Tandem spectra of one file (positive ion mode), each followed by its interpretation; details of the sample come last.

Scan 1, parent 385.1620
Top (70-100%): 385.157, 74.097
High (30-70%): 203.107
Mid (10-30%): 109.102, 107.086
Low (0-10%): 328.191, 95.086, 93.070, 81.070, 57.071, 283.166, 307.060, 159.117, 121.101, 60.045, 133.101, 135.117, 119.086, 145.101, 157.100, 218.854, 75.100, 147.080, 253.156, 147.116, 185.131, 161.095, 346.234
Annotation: Fragments with one fitting formula: 119.086 C9H11+, 109.102 C8H13+, 107.086 C8H11+, 95.086 C7H11+, 93.070 C7H9+, 81.070 C6H9+, 74.097 C4H12N+. No confident formula. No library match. It comes off at 7.1 min.

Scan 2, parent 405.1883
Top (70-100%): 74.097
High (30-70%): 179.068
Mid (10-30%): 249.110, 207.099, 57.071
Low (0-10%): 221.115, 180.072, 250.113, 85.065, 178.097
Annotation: Best ion formula, uncertain: C20H30NaO7+. Another ion of the same compound would help confirm this. Confidence 0.80. It comes off at 7.1 min.
Annotated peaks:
249.110: C12H18NaO4+ (loss of C8H12O3)
221.115: C11H18NaO3+ (loss of C9H12O4)
207.099: C10H16NaO3+ (loss of C10H14O4)
179.068: C8H12NaO3+
57.071: C4H9+

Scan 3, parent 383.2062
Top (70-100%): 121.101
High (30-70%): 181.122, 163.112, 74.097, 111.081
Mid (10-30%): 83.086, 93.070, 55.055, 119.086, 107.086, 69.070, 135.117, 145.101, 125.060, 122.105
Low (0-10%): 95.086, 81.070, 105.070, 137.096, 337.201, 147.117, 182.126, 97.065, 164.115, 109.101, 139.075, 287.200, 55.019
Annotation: Likely formula C20H30O7 ([M+H]+, ion C20H31O7+). Confidence 0.74. It comes off at 7.1 min.
Annotated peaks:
337.201: C19H29O5+ (loss of CH2O2)
287.200: C19H27O2+ (loss of CH4O5)
181.122: C11H17O2+
163.112: C11H15O+
139.075: C8H11O2+
137.096: C9H13O+
125.060: C7H9O2+
119.086: C9H11+
111.081: C7H11O+
109.101: C8H13+
107.086: C8H11+
105.070: C8H9+
97.065: C6H9O+
95.086: C7H11+
93.070: C7H9+
83.086: C6H11+
81.070: C6H9+
69.070: C5H9+
55.055: C4H7+
55.019: C3H3O+

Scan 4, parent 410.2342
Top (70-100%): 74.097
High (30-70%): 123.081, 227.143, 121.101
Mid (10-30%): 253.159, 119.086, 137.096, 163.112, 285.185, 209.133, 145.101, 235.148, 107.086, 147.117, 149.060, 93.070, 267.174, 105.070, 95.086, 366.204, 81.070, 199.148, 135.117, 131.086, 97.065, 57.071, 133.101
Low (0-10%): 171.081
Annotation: Fragments with one fitting formula: 163.112 C11H15O+, 137.096 C9H13O+, 123.081 C8H11O+, 119.086 C9H11+, 107.086 C8H11+, 105.070 C8H9+, 97.065 C6H9O+, 95.086 C7H11+, 93.070 C7H9+, 81.070 C6H9+. No confident formula. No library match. It comes off at 7.1 min.

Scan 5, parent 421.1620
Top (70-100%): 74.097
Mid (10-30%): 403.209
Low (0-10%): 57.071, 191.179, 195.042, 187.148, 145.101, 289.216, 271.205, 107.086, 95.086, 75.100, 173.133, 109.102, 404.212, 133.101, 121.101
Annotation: Best ion formula, uncertain: C20H30KO7+. Another ion of the same compound would help confirm this. Much of the strong signal is not assigned to this ion. It comes off at 7.1 min.

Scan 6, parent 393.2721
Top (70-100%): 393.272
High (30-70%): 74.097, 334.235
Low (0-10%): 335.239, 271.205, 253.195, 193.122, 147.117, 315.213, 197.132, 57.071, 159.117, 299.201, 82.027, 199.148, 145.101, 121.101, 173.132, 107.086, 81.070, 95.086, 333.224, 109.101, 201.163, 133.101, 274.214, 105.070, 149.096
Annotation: Fragments with one fitting formula: 109.101 C8H13+, 107.086 C8H11+, 105.070 C8H9+, 95.086 C7H11+, 81.070 C6H9+, 74.097 C4H12N+. No confident formula. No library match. It comes off at 7.1 min.

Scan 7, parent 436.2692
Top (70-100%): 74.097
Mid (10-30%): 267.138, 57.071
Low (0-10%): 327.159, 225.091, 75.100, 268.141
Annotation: Fragments with one fitting formula: 74.097 C4H12N+. Candidate ion formulas, none certain: C24H38NO6+, score 0.49. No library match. It comes off at 7.2 min.

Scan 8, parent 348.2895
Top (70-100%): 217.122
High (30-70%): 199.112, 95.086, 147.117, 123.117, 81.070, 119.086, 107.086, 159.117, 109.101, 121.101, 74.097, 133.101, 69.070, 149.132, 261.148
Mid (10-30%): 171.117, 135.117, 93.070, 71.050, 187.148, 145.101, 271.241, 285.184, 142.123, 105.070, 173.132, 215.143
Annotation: Best ion formula, uncertain: C22H38NO2+. Confidence 0.84. It comes off at 7.2 min.
Annotated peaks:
187.148: C14H19+ (loss of C8H19NO2)
171.117: C13H15+ (loss of C9H23NO2)
149.132: C11H17+ (loss of C11H21NO2)
142.123: C8H16NO+
119.086: C9H11+
109.101: C8H13+
107.086: C8H11+
105.070: C8H9+
95.086: C7H11+
93.070: C7H9+
81.070: C6H9+
74.097: C4H12N+
71.050: C4H7O+
69.070: C5H9+

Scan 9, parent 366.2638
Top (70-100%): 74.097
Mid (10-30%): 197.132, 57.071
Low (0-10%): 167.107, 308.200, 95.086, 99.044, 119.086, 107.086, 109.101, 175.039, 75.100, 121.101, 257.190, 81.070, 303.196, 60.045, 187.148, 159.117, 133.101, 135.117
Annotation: Likely formula C21H35NO4 ([M+H]+, ion C21H36NO4+). Confidence 0.77. It comes off at 7.3 min.
Annotated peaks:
257.190: C18H25O+ (loss of C3H11NO3)
197.132: C15H17+ (loss of C6H19NO4)
175.039: C10H7O3+ (loss of C11H29NO)
167.107: C10H15O2+ (loss of C11H21NO2)
119.086: C9H11+
109.101: C8H13+
107.086: C8H11+
99.044: C5H7O2+
95.086: C7H11+
74.097: C4H12N+
57.071: C4H9+

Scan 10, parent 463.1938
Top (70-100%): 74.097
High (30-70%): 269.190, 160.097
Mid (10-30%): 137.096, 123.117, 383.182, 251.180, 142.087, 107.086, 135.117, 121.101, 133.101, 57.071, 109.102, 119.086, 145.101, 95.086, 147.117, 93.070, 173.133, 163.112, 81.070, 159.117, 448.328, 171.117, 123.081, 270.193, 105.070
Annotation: Best ion formula, uncertain: C22H32NaO9+. Another ion of the same compound would help confirm this. Confidence 0.67. It comes off at 7.3 min.
Annotated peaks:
269.190: C19H25O+ (loss of C3H7NaO8)
251.180: C19H23+
171.117: C13H15+
163.112: C11H15O+
137.096: C9H13O+
123.081: C8H11O+
119.086: C9H11+
109.102: C8H13+
107.086: C8H11+
105.070: C8H9+
95.086: C7H11+
93.070: C7H9+
81.070: C6H9+
57.071: C4H9+

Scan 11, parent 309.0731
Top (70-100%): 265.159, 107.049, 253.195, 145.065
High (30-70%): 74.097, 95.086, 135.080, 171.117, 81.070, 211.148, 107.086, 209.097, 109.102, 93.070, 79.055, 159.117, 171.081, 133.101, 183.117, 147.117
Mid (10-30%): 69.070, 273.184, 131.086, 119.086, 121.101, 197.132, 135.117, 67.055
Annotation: Best ion formula, uncertain: C16H14NaO5+. It comes off at 7.3 min.

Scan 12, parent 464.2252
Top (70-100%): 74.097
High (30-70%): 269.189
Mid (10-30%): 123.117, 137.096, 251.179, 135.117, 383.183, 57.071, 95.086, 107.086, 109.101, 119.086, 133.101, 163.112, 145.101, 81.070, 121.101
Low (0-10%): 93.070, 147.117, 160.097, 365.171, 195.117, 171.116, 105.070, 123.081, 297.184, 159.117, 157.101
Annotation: Best ion formula, uncertain: C22H35NNaO8+. Another ion of the same compound would help confirm this. Confidence 0.76. It comes off at 7.3 min.
Annotated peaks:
251.179: C19H23+
195.117: C15H15+
171.116: C13H15+
163.112: C11H15O+
160.097: C7H14NO3+
157.101: C12H13+
137.096: C9H13O+
123.081: C8H11O+
119.086: C9H11+
109.101: C8H13+
107.086: C8H11+
105.070: C8H9+
95.086: C7H11+
93.070: C7H9+
81.070: C6H9+
74.097: C4H12N+
57.071: C4H9+

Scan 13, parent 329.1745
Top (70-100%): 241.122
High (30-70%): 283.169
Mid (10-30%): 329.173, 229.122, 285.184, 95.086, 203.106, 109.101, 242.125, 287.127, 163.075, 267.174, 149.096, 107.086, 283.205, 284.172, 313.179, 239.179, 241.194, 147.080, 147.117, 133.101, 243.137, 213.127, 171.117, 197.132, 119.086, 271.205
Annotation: Likely formula C20H24O4 ([M+H]+, ion C20H25O4+). Confidence 0.84. It comes off at 7.3 min.
Annotated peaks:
329.173: precursor
267.174: C19H23O+ (loss of CH2O3)
241.122: C16H17O2+ (loss of C4H8O2)
239.179: C18H23+ (loss of C2H2O4)
229.122: C15H17O2+ (loss of C5H8O2)
213.127: C15H17O+ (loss of C5H8O3)
203.106: C13H15O2+ (loss of C7H10O2)
197.132: C15H17+ (loss of C5H8O4)
171.117: C13H15+ (loss of C7H10O4)
163.075: C10H11O2+ (loss of C10H14O2)
147.080: C10H11O+ (loss of C10H14O3)
119.086: C9H11+
109.101: C8H13+
107.086: C8H11+
95.086: C7H11+

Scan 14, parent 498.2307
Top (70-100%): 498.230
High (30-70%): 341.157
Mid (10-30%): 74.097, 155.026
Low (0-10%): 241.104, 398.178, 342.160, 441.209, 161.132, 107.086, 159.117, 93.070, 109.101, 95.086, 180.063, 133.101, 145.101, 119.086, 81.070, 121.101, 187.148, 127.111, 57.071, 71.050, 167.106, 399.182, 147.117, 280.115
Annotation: Fragments with one fitting formula: 161.132 C12H17+, 127.111 C8H15O+, 119.086 C9H11+, 109.101 C8H13+, 107.086 C8H11+, 95.086 C7H11+, 93.070 C7H9+, 81.070 C6H9+, 74.097 C4H12N+. No confident formula. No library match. It comes off at 7.3 min.

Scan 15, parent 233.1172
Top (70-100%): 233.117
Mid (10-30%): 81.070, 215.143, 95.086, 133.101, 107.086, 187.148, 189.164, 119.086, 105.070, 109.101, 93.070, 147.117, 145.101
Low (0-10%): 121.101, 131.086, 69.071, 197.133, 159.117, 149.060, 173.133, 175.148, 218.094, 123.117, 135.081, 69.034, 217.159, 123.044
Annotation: Likely formula C14H16O3 ([M+H]+, ion C14H17O3+). Confidence 0.84. It comes off at 7.3 min.
Annotated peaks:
233.117: precursor
218.094: C13H14O3+•
149.060: C9H9O2+ (loss of C5H8O)
135.081: C9H11O+ (loss of C5H6O2)
123.044: C7H7O2+ (loss of C7H10O)
119.086: C9H11+ (loss of C5H6O3)
109.101: C8H13+ (loss of C6H4O3)
107.086: C8H11+ (loss of C6H6O3)
105.070: C8H9+ (loss of C6H8O3)
95.086: C7H11+ (loss of C7H6O3)
93.070: C7H9+ (loss of C7H8O3)
81.070: C6H9+ (loss of C8H8O3)
69.071: C5H9+ (loss of C9H8O3)
69.034: C4H5O+ (loss of C10H12O2)

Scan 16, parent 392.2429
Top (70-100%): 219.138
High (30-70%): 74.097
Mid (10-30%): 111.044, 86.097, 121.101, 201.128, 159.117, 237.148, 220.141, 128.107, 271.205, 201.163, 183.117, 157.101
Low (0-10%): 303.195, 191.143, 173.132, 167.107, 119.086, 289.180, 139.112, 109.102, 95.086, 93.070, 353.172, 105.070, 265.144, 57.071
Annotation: Best ion formula, uncertain: C22H34NO5+. Confidence 0.79. It comes off at 7.4 min.
Annotated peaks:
303.195: C19H27O3+ (loss of C3H7NO2)
289.180: C18H25O3+ (loss of C4H9NO2)
271.205: C19H27O+ (loss of C3H7NO4)
265.144: C15H21O4+ (loss of C7H13NO)
237.148: C14H21O3+ (loss of C8H13NO2)
219.138: C14H19O2+ (loss of C8H15NO3)
201.128: C14H17O+ (loss of C8H17NO4)
191.143: C13H19O+
183.117: C14H15+
167.107: C10H15O2+
157.101: C12H13+
139.112: C9H15O+
128.107: C7H14NO+
119.086: C9H11+
111.044: C6H7O2+
109.102: C8H13+
105.070: C8H9+
95.086: C7H11+
93.070: C7H9+
86.097: C5H12N+
74.097: C4H12N+
57.071: C4H9+

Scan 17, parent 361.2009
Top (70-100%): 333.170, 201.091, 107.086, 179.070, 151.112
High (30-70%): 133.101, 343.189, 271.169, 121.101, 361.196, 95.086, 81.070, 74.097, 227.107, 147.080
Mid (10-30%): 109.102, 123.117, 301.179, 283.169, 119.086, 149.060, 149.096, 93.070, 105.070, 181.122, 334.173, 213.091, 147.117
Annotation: Likely formula C21H28O5 ([M+H]+, ion C21H29O5+). Confidence 0.84. It comes off at 7.4 min.
Structure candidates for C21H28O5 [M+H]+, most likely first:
COC(=O)C1(C)CCCC23COC4C5OC(=O)C=C5C(C)C(CCC12)C43, p=0.07
COC(=O)C1(C)CCCC2(C)c3ccc(C(C)(C)OO)cc3C(=O)CC12, p=0.04
something else, p=0.89
Annotated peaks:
333.170: C19H25O5+ (loss of C2H4)
283.169: C19H23O2+ (loss of C2H6O3)
271.169: C18H23O2+ (loss of C3H6O3)
227.107: C15H15O2+ (loss of C6H14O3)
213.091: C14H13O2+ (loss of C7H16O3)
201.091: C13H13O2+ (loss of C8H16O3)
181.122: C11H17O2+ (loss of C10H12O3)
179.070: C10H11O3+ (loss of C11H18O2)
151.112: C10H15O+
149.060: C9H9O2+
147.080: C10H11O+
119.086: C9H11+
109.102: C8H13+
107.086: C8H11+
105.070: C8H9+
95.086: C7H11+
93.070: C7H9+
81.070: C6H9+

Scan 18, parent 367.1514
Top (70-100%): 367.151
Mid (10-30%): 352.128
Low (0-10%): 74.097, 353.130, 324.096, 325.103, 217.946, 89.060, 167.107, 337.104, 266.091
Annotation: Best ion formula, uncertain: C20H24NaO5+. Confidence 0.73. It comes off at 7.4 min.
Annotated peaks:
367.151: precursor
352.128: C19H21NaO5+•
167.107: C10H15O2+

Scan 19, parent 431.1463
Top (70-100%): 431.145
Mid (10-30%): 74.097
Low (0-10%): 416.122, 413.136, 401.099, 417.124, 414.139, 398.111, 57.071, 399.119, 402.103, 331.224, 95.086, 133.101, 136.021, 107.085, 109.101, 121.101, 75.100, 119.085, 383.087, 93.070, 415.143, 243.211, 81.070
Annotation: Neutral losses: H2O to 413.136. Fragments with one fitting formula: 95.086 C7H11+, 74.097 C4H12N+. Candidate ion formulas, none certain: C19H23ClF3N4O2+, score 0.09. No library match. It comes off at 7.4 min.

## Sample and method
Source given for the study: environmental samples
Instrument: Q Exactive HF
Preparation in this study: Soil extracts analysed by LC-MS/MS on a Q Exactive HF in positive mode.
Material: forest soil
Setting: forest
Method: positive mode LC-MS/MS, Q Exactive HF
Title: Tuebingen Forest Soil Meta-Metabolome
